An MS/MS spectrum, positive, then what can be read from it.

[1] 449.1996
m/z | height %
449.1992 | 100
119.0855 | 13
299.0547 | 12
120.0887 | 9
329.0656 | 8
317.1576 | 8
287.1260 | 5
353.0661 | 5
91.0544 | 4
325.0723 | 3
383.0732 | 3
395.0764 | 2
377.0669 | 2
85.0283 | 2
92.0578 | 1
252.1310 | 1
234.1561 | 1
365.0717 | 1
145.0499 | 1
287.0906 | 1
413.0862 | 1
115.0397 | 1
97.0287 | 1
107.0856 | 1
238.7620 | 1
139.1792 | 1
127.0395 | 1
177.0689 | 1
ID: Tentative composition C18H34NaO11+. This scan alone may not settle the call. Observed at 2.3 min.

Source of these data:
Source: Cucumis melo
Mass spectrometer: Q Exactive
Study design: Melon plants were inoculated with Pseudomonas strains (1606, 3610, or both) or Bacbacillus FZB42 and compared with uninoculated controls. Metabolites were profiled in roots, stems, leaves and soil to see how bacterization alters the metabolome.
Treatment: Pseudomonas 1606 and 3610 together
Material: root
Data set: bacterized plants
Tags: Bacterized plants
